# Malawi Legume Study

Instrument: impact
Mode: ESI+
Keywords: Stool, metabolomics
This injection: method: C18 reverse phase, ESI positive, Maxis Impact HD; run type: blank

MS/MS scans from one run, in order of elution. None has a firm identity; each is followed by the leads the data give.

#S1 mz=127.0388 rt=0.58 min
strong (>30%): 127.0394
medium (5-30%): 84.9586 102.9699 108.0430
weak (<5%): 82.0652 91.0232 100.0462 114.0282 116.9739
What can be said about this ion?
Tentative composition C6H7O3+. This scan alone may not settle the call.

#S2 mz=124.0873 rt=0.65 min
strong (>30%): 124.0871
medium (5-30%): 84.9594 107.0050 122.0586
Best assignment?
Tentative composition C6H10N3+.

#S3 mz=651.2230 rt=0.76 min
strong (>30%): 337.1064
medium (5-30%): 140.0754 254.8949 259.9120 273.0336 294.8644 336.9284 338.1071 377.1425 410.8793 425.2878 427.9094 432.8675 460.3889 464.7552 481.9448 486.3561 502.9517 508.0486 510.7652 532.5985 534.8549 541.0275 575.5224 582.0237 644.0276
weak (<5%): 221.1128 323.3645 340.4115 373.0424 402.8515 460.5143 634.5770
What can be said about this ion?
Tentative composition C36H36NaO10+. Another ion of the same compound would help confirm this. (p = 0.51)

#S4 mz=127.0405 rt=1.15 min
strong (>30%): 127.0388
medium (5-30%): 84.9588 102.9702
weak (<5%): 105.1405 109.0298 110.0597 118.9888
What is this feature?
Reads as inorganic or metal-containing ion. (p = 0.80)

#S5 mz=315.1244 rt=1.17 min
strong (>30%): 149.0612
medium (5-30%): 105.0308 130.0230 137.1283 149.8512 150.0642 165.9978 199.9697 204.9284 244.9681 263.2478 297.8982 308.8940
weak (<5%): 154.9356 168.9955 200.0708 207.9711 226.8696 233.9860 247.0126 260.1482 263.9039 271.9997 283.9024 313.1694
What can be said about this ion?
Tentative composition C18H19O5+. Some main peaks are unassigned, so the spectrum may be mixed.

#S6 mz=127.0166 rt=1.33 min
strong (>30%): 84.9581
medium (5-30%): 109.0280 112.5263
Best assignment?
Tentative composition C7H4NaO+. Another ion of the same compound would help confirm this.

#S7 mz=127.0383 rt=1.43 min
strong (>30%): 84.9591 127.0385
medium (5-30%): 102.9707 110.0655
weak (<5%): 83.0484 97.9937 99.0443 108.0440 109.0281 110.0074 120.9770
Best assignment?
Reads as inorganic or metal-containing ion. (p = 0.80)

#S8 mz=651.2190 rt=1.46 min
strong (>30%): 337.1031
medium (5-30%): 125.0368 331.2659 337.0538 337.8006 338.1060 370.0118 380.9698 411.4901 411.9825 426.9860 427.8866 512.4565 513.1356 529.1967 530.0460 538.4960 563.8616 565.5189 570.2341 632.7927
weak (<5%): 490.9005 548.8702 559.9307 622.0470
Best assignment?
Tentative composition C36H36NaO10+. This scan alone may not settle the call. (p = 0.78).
Fragment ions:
- 529.1967 = C33H30NaO5+
- 513.1356 = C33H21O6+

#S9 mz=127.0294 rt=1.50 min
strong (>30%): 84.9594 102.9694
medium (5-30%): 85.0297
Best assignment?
Reads as inorganic or metal-containing ion. (p = 0.80)

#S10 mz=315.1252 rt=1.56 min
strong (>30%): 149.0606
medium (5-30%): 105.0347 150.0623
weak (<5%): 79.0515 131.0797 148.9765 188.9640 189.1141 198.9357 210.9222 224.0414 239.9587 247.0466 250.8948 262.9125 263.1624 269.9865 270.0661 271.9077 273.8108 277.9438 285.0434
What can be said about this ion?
[M+H]+ of C18H18O5, probably Diethylene glycol dibenzoate, O=C(OCCOCCOC(=O)c1ccccc1)c1ccccc1. (p = 0.86).
Fragment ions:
- 149.0606 = C9H9O2+ (piece *CCOC(=O)c1ccccc1)
- 105.0347 = C7H5O+ benzoyl
Ranked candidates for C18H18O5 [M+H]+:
- Diethylene glycol dibenzoate, O=C(OCCOCCOC(=O)c1ccccc1)c1ccccc1 0.86
- something else 0.14

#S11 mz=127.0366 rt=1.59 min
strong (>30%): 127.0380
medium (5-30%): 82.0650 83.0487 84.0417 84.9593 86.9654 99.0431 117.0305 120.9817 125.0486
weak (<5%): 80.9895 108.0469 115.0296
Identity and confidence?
Reads as inorganic or metal-containing ion. This scan alone may not settle the call. (p = 0.62)

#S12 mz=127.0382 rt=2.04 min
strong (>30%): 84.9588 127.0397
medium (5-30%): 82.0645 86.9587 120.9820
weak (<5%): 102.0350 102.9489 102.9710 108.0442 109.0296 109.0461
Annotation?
Reads as inorganic or metal-containing ion. (p = 0.80)

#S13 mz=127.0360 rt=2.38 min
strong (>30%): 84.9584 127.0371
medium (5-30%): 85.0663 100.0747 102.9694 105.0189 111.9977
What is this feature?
Reads as inorganic or metal-containing ion. This scan alone may not settle the call. (p = 0.60)

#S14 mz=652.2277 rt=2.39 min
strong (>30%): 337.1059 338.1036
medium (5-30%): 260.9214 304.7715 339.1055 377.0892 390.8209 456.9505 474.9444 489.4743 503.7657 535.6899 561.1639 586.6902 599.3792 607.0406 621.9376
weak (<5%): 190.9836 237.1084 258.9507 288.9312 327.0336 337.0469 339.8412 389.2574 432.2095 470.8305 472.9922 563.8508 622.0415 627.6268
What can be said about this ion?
Ranked ion formulas (unconfirmed): C30H38NO15+, score 0.09. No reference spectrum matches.

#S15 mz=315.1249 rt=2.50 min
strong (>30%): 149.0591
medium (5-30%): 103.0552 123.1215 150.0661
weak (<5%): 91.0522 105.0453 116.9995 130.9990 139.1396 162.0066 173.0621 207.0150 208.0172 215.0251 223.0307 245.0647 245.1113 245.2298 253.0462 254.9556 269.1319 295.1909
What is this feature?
[M+H]+ of C18H18O5, probably Diethylene glycol dibenzoate, O=C(OCCOCCOC(=O)c1ccccc1)c1ccccc1. This scan alone may not settle the call. (p = 0.85).
Fragment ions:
- 149.0591 = C9H9O2+ (piece *CCOC(=O)c1ccccc1)
- 103.0552 = C8H7+
Ranked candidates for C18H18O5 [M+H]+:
- Diethylene glycol dibenzoate, O=C(OCCOCCOC(=O)c1ccccc1)c1ccccc1 0.85
- something else 0.15

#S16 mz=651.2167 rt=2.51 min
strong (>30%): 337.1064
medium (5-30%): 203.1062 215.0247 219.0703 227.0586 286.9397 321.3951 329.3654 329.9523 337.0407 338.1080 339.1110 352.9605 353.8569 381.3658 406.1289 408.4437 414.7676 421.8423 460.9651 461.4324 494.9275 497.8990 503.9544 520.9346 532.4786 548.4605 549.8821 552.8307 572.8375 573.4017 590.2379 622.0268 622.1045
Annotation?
Tentative composition C36H36NaO10+. Another ion of the same compound would help confirm this. (p = 0.54).
Fragment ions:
- 203.1062 = C13H15O2+
